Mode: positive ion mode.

spec = Spectrum(id=1, charge_state="1+", parent_mz=327.1661, mz=[86.0966, 110.0715, 124.0395, 130.0655, 141.1024, 188.0717, 214.0822, 264.1342, 265.1167, 266.1629, 275.1658, 282.1459, 298.1680, 327.1673], intensity=[480, 833, 225, 571, 667, 307, 981, 395, 364, 237, 312, 399, 312, 1000], ion=["C5H12N+", "C5H8N3+", "C6H6NO2+", "C9H8N+", "C7H13N2O+", "C11H10NO2+", "C8H12N3O4+", "C13H18N3O3+", "", "", "", "C13H20N3O4+", "", "C14H23N4O5+ precursor"])
ID: Composition C14H23N4O5+; not identified further. This scan alone may not settle the call. Estimated probability 0.97. Retention time: 279 s. CE 32.

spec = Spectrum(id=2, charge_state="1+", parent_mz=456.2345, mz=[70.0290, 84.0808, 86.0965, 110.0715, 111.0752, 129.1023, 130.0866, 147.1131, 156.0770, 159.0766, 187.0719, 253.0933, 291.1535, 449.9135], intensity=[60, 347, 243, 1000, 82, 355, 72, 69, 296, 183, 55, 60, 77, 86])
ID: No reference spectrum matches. No confident formula. Small ions: 159.0766 C6H11N2O3+, 156.0770 C6H10N3O2+, 147.1131 C6H15N2O2+, 130.0866 C6H12NO2+, 129.1023 C6H13N2O+, 110.0715 C5H8N3+, 86.0965 C5H12N+, 84.0808 C5H10N+, 70.0290 C3H4NO+. Possible markers: 110.0715 (histidine immonium), 86.0965 (leucine or isoleucine immonium), 84.0808 (lysine or pipecolate immonium). Retention time: 256 s. CE 32.

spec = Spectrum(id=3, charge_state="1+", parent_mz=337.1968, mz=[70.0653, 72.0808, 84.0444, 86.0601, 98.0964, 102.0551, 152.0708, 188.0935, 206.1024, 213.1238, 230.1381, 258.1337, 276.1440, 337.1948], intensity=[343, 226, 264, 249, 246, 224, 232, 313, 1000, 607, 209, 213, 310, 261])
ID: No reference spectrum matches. Tentative formulas, best first: C14H29N2O7+, score 0.24. Small ions: 102.0551 C4H8NO2+, 98.0964 C6H12N+, 86.0601 C4H8NO+, 84.0444 C4H6NO+, 72.0808 C4H10N+, 70.0653 C4H8N+. Possible markers: 84.0444 (glutamate or glutamine fragment), 70.0653 (proline immonium). The spectrum may be mixed. Retention time: 279 s. CE 32.

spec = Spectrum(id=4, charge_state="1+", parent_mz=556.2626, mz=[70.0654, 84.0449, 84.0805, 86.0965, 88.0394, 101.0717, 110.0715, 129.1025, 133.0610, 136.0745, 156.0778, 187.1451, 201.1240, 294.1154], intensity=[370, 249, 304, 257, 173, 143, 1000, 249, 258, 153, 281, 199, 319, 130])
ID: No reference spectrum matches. No confident formula. Small ions: 129.1025 C6H13N2O+, 110.0715 C5H8N3+, 88.0394 C3H6NO2+, 86.0965 C5H12N+, 84.0805 C5H10N+, 84.0449 C4H6NO+, 70.0654 C4H8N+. Possible markers: 110.0715 (histidine immonium), 86.0965 (leucine or isoleucine immonium), 84.0805 (lysine or pipecolate immonium). Retention time: 247 s. CE 32.

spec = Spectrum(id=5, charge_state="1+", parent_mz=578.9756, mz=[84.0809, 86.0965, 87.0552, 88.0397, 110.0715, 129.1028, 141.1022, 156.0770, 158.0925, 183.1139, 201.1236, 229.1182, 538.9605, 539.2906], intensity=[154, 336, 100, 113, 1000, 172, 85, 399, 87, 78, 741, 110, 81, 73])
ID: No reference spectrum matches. No confident formula. Small ions: 158.0925 C6H12N3O2+, 156.0770 C6H10N3O2+, 141.1022 C7H13N2O+, 129.1028 C6H13N2O+, 110.0715 C5H8N3+, 88.0397 C3H6NO2+, 87.0552 C3H7N2O+, 86.0965 C5H12N+, 84.0809 C5H10N+. Possible markers: 110.0715 (histidine immonium), 86.0965 (leucine or isoleucine immonium), 84.0809 (lysine or pipecolate immonium). Retention time: 245 s. CE 32.

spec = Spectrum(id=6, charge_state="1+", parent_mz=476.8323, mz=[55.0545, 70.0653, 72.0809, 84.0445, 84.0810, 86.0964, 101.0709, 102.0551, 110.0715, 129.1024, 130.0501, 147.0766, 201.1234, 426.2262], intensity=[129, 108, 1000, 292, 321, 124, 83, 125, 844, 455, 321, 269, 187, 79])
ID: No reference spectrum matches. No confident formula. Small ions: 147.0766 C5H11N2O3+, 130.0501 C5H8NO3+, 129.1024 C6H13N2O+, 110.0715 C5H8N3+, 102.0551 C4H8NO2+, 101.0709 C4H9N2O+, 86.0964 C5H12N+, 84.0810 C5H10N+, 84.0445 C4H6NO+, 72.0809 C4H10N+, 70.0653 C4H8N+, 55.0545 C4H7+. Possible markers: 110.0715 (histidine immonium), 84.0810 (lysine or pipecolate immonium), 84.0445 (glutamate or glutamine fragment). Retention time: 283 s. CE 32.

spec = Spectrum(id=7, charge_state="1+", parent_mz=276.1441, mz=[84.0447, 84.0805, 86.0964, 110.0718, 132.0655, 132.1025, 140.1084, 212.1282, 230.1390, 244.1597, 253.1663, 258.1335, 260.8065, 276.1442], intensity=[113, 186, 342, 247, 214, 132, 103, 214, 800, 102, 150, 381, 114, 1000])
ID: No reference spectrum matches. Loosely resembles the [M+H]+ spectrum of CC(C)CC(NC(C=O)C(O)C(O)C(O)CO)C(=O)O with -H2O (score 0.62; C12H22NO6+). No confident formula. Mass differences fit H2O to 258.1335, CH2O2 to 230.1390. Small ions: 132.1025 C6H14NO2+, 132.0655 C5H10NO3+, 110.0718 C5H8N3+, 86.0964 C5H12N+, 84.0805 C5H10N+, 84.0447 C4H6NO+. Possible markers: 110.0718 (histidine immonium), 86.0964 (leucine or isoleucine immonium), 84.0805 (lysine or pipecolate immonium). The spectrum may be mixed. Retention time: 245 s. CE 32.

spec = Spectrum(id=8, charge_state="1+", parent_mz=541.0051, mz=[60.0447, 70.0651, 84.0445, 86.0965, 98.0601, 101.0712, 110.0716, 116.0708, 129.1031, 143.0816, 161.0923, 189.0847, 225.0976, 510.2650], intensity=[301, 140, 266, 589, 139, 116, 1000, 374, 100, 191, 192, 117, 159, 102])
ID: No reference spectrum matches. No confident formula. Small ions: 161.0923 C6H13N2O3+, 143.0816 C6H11N2O2+, 116.0708 C5H10NO2+, 110.0716 C5H8N3+, 101.0712 C4H9N2O+, 98.0601 C5H8NO+, 86.0965 C5H12N+, 84.0445 C4H6NO+, 70.0651 C4H8N+, 60.0447 C2H6NO+. Possible markers: 110.0716 (histidine immonium), 86.0965 (leucine or isoleucine immonium), 84.0445 (glutamate or glutamine fragment). The spectrum may be mixed. Retention time: 271 s. CE 32.

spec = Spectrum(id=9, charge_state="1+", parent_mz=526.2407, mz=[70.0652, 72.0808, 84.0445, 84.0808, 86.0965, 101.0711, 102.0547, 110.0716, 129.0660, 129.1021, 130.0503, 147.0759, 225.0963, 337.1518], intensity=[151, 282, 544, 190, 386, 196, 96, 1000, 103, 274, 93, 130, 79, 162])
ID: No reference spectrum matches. Tentative formulas, best first: C25H40N3O5S2+, score 0.12; C25H32N7O6+, score 0.08. Small ions: 130.0503 C5H8NO3+, 129.1021 C6H13N2O+, 129.0660 C5H9N2O2+, 110.0716 C5H8N3+, 102.0547 C4H8NO2+, 101.0711 C4H9N2O+, 86.0965 C5H12N+, 84.0808 C5H10N+, 84.0445 C4H6NO+, 72.0808 C4H10N+, 70.0652 C4H8N+. Possible markers: 110.0716 (histidine immonium), 86.0965 (leucine or isoleucine immonium), 84.0808 (lysine or pipecolate immonium). The spectrum may be mixed. Retention time: 268 s. CE 32.

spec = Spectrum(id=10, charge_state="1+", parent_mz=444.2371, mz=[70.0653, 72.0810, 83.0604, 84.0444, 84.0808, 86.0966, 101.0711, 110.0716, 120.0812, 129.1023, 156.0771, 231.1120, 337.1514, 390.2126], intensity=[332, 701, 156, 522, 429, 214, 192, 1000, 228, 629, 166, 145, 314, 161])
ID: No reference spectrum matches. No confident formula. Small ions: 156.0771 C6H10N3O2+, 129.1023 C6H13N2O+, 120.0812 C8H10N+, 110.0716 C5H8N3+, 101.0711 C4H9N2O+, 86.0966 C5H12N+, 84.0808 C5H10N+, 84.0444 C4H6NO+, 83.0604 C4H7N2+, 72.0810 C4H10N+, 70.0653 C4H8N+. Possible markers: 120.0812 (phenylalanine immonium), 110.0716 (histidine immonium), 86.0966 (leucine or isoleucine immonium). Retention time: 247 s. CE 32.

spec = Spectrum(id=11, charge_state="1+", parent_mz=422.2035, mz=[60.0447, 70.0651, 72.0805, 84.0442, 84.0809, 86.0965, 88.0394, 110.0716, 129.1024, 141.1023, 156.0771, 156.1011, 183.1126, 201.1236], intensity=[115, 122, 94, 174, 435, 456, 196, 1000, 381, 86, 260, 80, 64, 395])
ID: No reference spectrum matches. Tentative formulas, best first: C19H28N5O6+, score 0.30. Small ions: 156.0771 C6H10N3O2+, 141.1023 C7H13N2O+, 129.1024 C6H13N2O+, 110.0716 C5H8N3+, 88.0394 C3H6NO2+, 86.0965 C5H12N+, 84.0809 C5H10N+, 84.0442 C4H6NO+, 72.0805 C4H10N+, 70.0651 C4H8N+, 60.0447 C2H6NO+. Possible markers: 110.0716 (histidine immonium), 86.0965 (leucine or isoleucine immonium), 84.0809 (lysine or pipecolate immonium). Retention time: 247 s. CE 32.

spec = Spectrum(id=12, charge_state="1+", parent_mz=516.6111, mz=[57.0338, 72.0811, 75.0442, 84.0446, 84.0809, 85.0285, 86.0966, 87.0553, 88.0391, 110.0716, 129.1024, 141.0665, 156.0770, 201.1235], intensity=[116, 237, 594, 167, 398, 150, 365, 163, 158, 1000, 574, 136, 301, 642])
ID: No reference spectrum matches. No confident formula. Small ions: 156.0770 C6H10N3O2+, 141.0665 C6H9N2O2+, 129.1024 C6H13N2O+, 110.0716 C5H8N3+, 88.0391 C3H6NO2+, 87.0553 C3H7N2O+, 86.0966 C5H12N+, 85.0285 C4H5O2+, 84.0809 C5H10N+, 84.0446 C4H6NO+, 75.0442 C3H7O2+, 72.0811 C4H10N+, 57.0338 C3H5O+. Possible markers: 110.0716 (histidine immonium), 86.0966 (leucine or isoleucine immonium), 84.0809 (lysine or pipecolate immonium). The spectrum may be mixed. Retention time: 245 s. CE 32.

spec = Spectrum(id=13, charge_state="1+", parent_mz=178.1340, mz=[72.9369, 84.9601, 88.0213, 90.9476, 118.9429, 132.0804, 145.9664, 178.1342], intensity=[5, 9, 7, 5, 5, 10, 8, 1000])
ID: C10H16N3+; most likely C10H15N3 as [M+H]+. No structure assigned. Retention time: 281 s. CE 32.

spec = Spectrum(id=14, charge_state="1+", parent_mz=370.2083, mz=[83.0604, 84.0447, 84.0808, 86.0962, 110.0721, 128.0820, 129.0664, 129.1017, 211.1190, 239.1138, 240.0968, 257.1242, 353.1816, 370.2086], intensity=[456, 37, 41, 37, 39, 543, 66, 36, 482, 479, 48, 143, 169, 1000], ion=["C4H7N2+", "C4H6NO+", "C5H10N+", "C5H12N+", "C5H8N3+", "C5H10N3O+", "C5H9N2O2+", "C6H13N2O+", "C9H15N4O2+", "C10H15N4O3+", "", "C10H17N4O4+", "C16H25N4O5+", "C16H28N5O5+ precursor"])
ID: Best ion formula, uncertain: C16H28N5O5+. Estimated probability 0.89. Retention time: 262 s. CE 32.

spec = Spectrum(id=15, charge_state="1+", parent_mz=532.2728, mz=[84.0444, 86.0964, 101.0710, 110.0714, 127.0504, 129.0663, 197.1288, 201.1233, 240.0971, 242.1498, 243.1337, 255.1082, 260.1606, 401.1772], intensity=[430, 271, 1000, 399, 181, 246, 175, 259, 269, 361, 343, 193, 322, 190], ion=["C4H6NO+", "C5H12N+", "C4H9N2O+", "C5H8N3+", "C5H7N2O2+", "C5H9N2O2+", "C10H17N2O2+", "C9H17N2O3+", "C8H12N6O3+•", "C11H20N3O3+", "C11H19N2O4+", "", "C11H22N3O4+", "C15H25N6O7+"])
ID: C21H38N7O9+; most likely C21H37N7O9 as [M+H]+. No structure assigned. Estimated probability 0.85. The spectrum may be mixed. Retention time: 270 s. CE 32.

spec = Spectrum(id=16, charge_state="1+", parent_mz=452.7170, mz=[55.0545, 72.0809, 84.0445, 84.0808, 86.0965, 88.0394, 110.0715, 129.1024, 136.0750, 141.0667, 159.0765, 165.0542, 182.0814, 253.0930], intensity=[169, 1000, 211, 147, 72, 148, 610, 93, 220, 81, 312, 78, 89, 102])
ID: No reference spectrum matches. No confident formula. Small ions: 159.0765 C6H11N2O3+, 129.1024 C6H13N2O+, 110.0715 C5H8N3+, 88.0394 C3H6NO2+, 86.0965 C5H12N+, 84.0808 C5H10N+, 84.0445 C4H6NO+, 72.0809 C4H10N+, 55.0545 C4H7+. Possible markers: 110.0715 (histidine immonium), 84.0445 (glutamate or glutamine fragment). The spectrum may be mixed. Retention time: 245 s. CE 32.

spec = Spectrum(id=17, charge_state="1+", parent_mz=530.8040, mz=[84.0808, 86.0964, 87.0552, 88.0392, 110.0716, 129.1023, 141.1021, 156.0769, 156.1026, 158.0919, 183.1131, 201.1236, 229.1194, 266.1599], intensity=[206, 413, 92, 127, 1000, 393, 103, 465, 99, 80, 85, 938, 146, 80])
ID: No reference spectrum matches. No confident formula. Small ions: 156.1026 C8H14NO2+, 156.0769 C6H10N3O2+, 141.1021 C7H13N2O+, 129.1023 C6H13N2O+, 110.0716 C5H8N3+, 88.0392 C3H6NO2+, 87.0552 C3H7N2O+, 86.0964 C5H12N+, 84.0808 C5H10N+. Possible markers: 110.0716 (histidine immonium), 86.0964 (leucine or isoleucine immonium), 84.0808 (lysine or pipecolate immonium). The spectrum may be mixed. Retention time: 246 s. CE 32.

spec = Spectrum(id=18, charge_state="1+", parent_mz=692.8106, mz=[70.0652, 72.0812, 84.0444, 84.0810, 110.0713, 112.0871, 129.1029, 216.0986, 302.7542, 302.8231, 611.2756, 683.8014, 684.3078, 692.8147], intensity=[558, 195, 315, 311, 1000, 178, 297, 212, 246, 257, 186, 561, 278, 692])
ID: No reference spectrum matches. No confident formula. Small ions: 129.1029 C6H13N2O+, 112.0871 C5H10N3+, 110.0713 C5H8N3+, 84.0810 C5H10N+, 84.0444 C4H6NO+, 72.0812 C4H10N+, 70.0652 C4H8N+. Possible markers: 110.0713 (histidine immonium), 84.0810 (lysine or pipecolate immonium), 84.0444 (glutamate or glutamine fragment). Retention time: 246 s. CE 32.

spec = Spectrum(id=19, charge_state="1+", parent_mz=367.1499, mz=[84.0808, 129.1026, 130.0661, 132.0809, 144.0811, 146.0602, 156.0812, 183.0921, 188.0708, 229.0973, 271.1078, 313.1190, 331.1283, 349.1394], intensity=[168, 132, 155, 186, 174, 511, 233, 197, 912, 1000, 354, 128, 404, 531], ion=["C5H10N+", "C6H13N2O+", "C9H8N+", "C9H10N+", "C10H10N+", "C9H8NO+", "C11H10N+", "C12H11N2+", "C11H10NO2+", "C13H13N2O2+", "C15H15N2O3+", "C17H17N2O4+", "C17H19N2O5+", "C17H21N2O6+"])
ID: Tentatively 1-beta-D-Glucopyranosyl-L-tryptophan, NC(Cc1cn(C2OC(CO)C(O)C(O)C2O)c2ccccc12)C(=O)O (C17H22N2O7, [M+H]+). Likely class: Nucleoside and nucleotide analogues. Estimated probability 0.65. Retention time: 263 s. CE 32.
Structure candidates for C17H22N2O7 [M+H]+, most likely first: 1-beta-D-Glucopyranosyl-L-tryptophan, NC(Cc1cn(C2OC(CO)C(O)C(O)C2O)c2ccccc12)C(=O)O (65%); Tryptophan 2-C-mannoside, NC(Cc1c(C2OC(CO)C(O)C(O)C2O)[nH]c2ccccc12)C(=O)O (9%); none of these (26%)

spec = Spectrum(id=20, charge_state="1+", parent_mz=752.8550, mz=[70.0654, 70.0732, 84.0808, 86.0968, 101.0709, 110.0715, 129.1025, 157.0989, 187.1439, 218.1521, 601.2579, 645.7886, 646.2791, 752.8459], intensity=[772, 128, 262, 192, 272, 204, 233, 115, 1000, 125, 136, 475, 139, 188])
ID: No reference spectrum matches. No confident formula. Small ions: 129.1025 C6H13N2O+, 110.0715 C5H8N3+, 101.0709 C4H9N2O+, 86.0968 C5H12N+, 84.0808 C5H10N+, 70.0654 C4H8N+. Possible markers: 110.0715 (histidine immonium), 86.0968 (leucine or isoleucine immonium), 84.0808 (lysine or pipecolate immonium). Retention time: 248 s. CE 32.

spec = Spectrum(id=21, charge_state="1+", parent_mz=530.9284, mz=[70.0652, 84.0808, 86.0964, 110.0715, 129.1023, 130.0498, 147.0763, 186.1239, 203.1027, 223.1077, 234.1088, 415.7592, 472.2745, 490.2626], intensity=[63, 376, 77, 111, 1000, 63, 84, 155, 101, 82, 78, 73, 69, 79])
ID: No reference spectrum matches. No confident formula. Small ions: 147.0763 C5H11N2O3+, 130.0498 C5H8NO3+, 129.1023 C6H13N2O+, 110.0715 C5H8N3+, 86.0964 C5H12N+, 84.0808 C5H10N+, 70.0652 C4H8N+. Possible markers: 84.0808 (lysine or pipecolate immonium). The spectrum may be mixed. Retention time: 265 s. CE 32.

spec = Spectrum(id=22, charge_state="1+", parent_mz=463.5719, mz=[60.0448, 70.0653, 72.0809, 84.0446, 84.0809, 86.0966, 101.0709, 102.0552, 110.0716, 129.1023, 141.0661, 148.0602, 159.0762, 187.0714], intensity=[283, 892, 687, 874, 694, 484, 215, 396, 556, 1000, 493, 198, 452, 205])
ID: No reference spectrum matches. No confident formula. Small ions: 159.0762 C6H11N2O3+, 141.0661 C6H9N2O2+, 129.1023 C6H13N2O+, 110.0716 C5H8N3+, 102.0552 C4H8NO2+, 101.0709 C4H9N2O+, 86.0966 C5H12N+, 84.0809 C5H10N+, 84.0446 C4H6NO+, 72.0809 C4H10N+, 70.0653 C4H8N+, 60.0448 C2H6NO+. Possible markers: 110.0716 (histidine immonium), 86.0966 (leucine or isoleucine immonium), 84.0809 (lysine or pipecolate immonium). Retention time: 269 s. CE 32.

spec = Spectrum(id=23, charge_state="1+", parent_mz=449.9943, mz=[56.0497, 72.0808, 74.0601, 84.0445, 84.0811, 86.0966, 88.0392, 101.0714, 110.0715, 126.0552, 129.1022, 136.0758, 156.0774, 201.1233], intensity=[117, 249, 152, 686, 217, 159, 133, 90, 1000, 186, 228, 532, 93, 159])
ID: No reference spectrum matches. Tentative formulas, best first: C9H14N3O14P2+, score 0.98. The first would be C9H13N3O14P2 as [M+H]+. Assuming C9H14N3O14P2+: fragment formulas: 156.0774 C6H10N3O2+, 136.0758 C8H10NO+, 129.1022 C6H13N2O+, 126.0552 C6H8NO2+, 110.0715 C5H8N3+, 101.0714 C4H9N2O+, 88.0392 C3H6NO2+, 86.0966 C5H12N+, 84.0811 C5H10N+, 84.0445 C4H6NO+, 74.0601 C3H8NO+, 72.0808 C4H10N+, 56.0497 C3H6N+. The spectrum may be mixed. Retention time: 271 s. CE 32.

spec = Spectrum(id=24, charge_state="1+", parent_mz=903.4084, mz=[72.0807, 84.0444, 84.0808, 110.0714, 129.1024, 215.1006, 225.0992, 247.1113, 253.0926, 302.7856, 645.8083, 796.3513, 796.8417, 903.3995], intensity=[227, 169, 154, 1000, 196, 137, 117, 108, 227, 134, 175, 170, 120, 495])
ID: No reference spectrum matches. No confident formula. Small ions: 129.1024 C6H13N2O+, 110.0714 C5H8N3+, 84.0808 C5H10N+, 84.0444 C4H6NO+, 72.0807 C4H10N+. Possible markers: 110.0714 (histidine immonium), 84.0808 (lysine or pipecolate immonium), 84.0444 (glutamate or glutamine fragment). Retention time: 247 s. CE 32.

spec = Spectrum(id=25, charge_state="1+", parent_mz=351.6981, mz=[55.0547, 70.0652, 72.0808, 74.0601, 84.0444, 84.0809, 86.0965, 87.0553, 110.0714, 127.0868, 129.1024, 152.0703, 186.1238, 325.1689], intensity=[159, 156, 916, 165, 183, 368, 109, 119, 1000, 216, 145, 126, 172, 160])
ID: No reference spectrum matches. No confident formula. Small ions: 129.1024 C6H13N2O+, 127.0868 C6H11N2O+, 110.0714 C5H8N3+, 87.0553 C3H7N2O+, 86.0965 C5H12N+, 84.0809 C5H10N+, 84.0444 C4H6NO+, 74.0601 C3H8NO+, 72.0808 C4H10N+, 70.0652 C4H8N+, 55.0547 C4H7+. Possible markers: 110.0714 (histidine immonium), 84.0809 (lysine or pipecolate immonium), 84.0444 (glutamate or glutamine fragment). The spectrum may be mixed. Retention time: 267 s. CE 32.

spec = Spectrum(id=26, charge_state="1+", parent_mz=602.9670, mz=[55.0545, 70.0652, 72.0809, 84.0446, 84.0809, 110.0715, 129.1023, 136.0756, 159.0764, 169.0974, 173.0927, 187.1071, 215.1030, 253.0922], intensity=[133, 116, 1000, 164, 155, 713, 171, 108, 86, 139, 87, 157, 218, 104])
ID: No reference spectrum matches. No confident formula. Small ions: 173.0927 C7H13N2O3+, 169.0974 C8H13N2O2+, 159.0764 C6H11N2O3+, 136.0756 C8H10NO+, 129.1023 C6H13N2O+, 110.0715 C5H8N3+, 84.0809 C5H10N+, 84.0446 C4H6NO+, 72.0809 C4H10N+, 70.0652 C4H8N+, 55.0545 C4H7+. Possible markers: 110.0715 (histidine immonium), 84.0809 (lysine or pipecolate immonium), 84.0446 (glutamate or glutamine fragment). The spectrum may be mixed. Retention time: 245 s. CE 32.

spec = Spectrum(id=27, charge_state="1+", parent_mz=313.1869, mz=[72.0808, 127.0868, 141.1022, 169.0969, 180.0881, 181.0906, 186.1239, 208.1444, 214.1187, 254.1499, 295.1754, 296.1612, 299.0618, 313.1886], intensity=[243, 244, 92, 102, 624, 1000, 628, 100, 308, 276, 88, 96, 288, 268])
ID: Composition C14H25N4O4+; not identified further. Retention time: 263 s. CE 32.

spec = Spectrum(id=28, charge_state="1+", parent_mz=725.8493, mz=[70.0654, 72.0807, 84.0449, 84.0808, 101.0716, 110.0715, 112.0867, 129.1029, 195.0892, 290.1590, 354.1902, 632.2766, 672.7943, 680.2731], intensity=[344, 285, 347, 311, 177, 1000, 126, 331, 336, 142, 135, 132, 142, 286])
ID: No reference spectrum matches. No confident formula. Small ions: 129.1029 C6H13N2O+, 112.0867 C5H10N3+, 110.0715 C5H8N3+, 84.0808 C5H10N+, 84.0449 C4H6NO+, 72.0807 C4H10N+, 70.0654 C4H8N+. Possible markers: 110.0715 (histidine immonium), 84.0808 (lysine or pipecolate immonium), 84.0449 (glutamate or glutamine fragment). The spectrum may be mixed. Retention time: 261 s. CE 32.

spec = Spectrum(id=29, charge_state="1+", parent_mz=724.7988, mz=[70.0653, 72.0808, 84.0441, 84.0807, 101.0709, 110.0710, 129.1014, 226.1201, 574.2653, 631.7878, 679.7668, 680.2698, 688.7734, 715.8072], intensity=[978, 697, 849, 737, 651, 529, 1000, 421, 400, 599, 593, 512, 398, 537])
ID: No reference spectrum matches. No confident formula. Small ions: 110.0710 C5H8N3+, 101.0709 C4H9N2O+, 84.0807 C5H10N+, 84.0441 C4H6NO+, 72.0808 C4H10N+, 70.0653 C4H8N+. Possible markers: 110.0710 (histidine immonium), 84.0807 (lysine or pipecolate immonium), 84.0441 (glutamate or glutamine fragment). Retention time: 261 s. CE 32.

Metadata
Species: Homo sapiens
Acquired on: Thermo Q Exactive HF-X Orbitrap
Preparation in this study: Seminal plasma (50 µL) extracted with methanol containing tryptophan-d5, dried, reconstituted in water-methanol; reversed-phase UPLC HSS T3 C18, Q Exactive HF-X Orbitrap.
Clinical group: low semen quality
Birth outcome: Not-live birth
Material: seminal plasma
Run details: seminal quality: LSQ
Title: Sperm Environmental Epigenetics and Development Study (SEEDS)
